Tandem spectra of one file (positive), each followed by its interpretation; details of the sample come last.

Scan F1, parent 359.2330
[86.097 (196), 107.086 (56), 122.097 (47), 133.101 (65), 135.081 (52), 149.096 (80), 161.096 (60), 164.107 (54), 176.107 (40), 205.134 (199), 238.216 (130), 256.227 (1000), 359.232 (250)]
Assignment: Ion formula probably C21H31N2O3+. A better scan would help confirm this. It comes off at 5.5 min.

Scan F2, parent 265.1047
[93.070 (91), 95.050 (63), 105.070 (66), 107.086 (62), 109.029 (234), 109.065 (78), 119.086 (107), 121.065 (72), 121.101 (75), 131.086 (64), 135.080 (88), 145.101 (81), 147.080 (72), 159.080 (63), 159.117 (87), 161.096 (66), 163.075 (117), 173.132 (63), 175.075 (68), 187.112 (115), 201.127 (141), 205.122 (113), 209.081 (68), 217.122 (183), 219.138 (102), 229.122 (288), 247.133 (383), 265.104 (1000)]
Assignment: Ion formula probably C12H18NaO5+. This ion alone may not settle the call. It comes off at 5.7 min.

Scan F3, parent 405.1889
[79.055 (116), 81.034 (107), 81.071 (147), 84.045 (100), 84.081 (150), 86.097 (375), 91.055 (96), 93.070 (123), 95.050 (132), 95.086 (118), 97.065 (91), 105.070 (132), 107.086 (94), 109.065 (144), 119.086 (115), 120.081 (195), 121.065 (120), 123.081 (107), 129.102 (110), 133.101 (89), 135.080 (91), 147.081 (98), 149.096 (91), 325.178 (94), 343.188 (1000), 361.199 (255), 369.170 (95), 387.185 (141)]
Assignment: Precursor loses CO2 to 361.199. Fragments with one fitting formula: 120.081 C8H10N+, 109.065 C7H9O+, 105.070 C8H9+, 95.050 C6H7O+, 86.097 C5H12N+. Formula: undetermined. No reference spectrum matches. It comes off at 5.5 min.

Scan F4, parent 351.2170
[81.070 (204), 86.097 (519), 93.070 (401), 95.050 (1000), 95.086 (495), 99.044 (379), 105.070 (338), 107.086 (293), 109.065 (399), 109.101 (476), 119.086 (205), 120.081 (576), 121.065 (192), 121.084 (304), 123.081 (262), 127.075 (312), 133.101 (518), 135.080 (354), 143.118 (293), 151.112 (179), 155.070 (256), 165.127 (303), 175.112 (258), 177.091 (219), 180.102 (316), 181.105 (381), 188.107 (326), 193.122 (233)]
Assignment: Fragments with one fitting formula: 120.081 C8H10N+, 109.101 C8H13+, 95.086 C7H11+, 95.050 C6H7O+, 86.097 C5H12N+. Formula: undetermined. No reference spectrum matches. It comes off at 5.4 min.

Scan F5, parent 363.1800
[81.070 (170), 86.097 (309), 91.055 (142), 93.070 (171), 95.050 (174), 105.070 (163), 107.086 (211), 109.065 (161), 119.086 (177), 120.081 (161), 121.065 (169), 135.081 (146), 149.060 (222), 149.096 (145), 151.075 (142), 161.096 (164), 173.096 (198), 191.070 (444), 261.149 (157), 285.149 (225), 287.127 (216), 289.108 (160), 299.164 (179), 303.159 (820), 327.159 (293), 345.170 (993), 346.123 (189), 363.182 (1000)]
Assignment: Precursor loses H2O to 345.170, 2 H2O to 327.159, C2H4O2 to 303.159, CH2O2 + H2O to 299.164. Fragments with one fitting formula: 119.086 C9H11+, 107.086 C8H11+, 95.050 C6H7O+, 93.070 C7H9+, 86.097 C5H12N+. Formula: undetermined. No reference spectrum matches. It comes off at 5.6 min.

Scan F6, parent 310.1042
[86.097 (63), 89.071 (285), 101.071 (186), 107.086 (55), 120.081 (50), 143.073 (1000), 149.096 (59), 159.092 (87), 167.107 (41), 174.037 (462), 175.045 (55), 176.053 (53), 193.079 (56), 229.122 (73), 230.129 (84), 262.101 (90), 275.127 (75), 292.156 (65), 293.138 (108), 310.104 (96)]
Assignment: Fragments with one fitting formula: 149.096 C10H13O+, 107.086 C8H11+, 101.071 C4H9N2O+, 89.071 C3H9N2O+, 86.097 C5H12N+. Tentative formulas, best first: C14H20N3OS2+ (84% of fragment height). Top candidate: [M+H]+ of C14H19N3OS2. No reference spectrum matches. It comes off at 5.5 min.

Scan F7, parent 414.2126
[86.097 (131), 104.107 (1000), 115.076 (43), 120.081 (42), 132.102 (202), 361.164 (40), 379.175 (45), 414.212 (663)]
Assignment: Fragments with one fitting formula: 132.102 C6H14NO2+, 104.107 C5H14NO+, 86.097 C5H12N+. Tentative formulas, best first: C20H32NO8+ (86% of fragment height). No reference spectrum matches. It comes off at 5.5 min.

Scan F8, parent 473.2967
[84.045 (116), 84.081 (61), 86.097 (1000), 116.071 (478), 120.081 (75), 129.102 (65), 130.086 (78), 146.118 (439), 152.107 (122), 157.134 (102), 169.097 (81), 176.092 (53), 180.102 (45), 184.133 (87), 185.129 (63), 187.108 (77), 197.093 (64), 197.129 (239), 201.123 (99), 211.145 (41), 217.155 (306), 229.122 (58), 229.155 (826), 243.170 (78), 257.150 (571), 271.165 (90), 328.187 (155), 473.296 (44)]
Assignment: Likely formula C22H40N4O7 ([M+H]+, ion C22H41N4O7+). A better scan would help confirm this. It comes off at 5.5 min.

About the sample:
Source given for the study: environmental samples
Instrument: Q Exactive
Method: IODA acquisition, positive mode
Material: seawater dissolved organic matter
Project: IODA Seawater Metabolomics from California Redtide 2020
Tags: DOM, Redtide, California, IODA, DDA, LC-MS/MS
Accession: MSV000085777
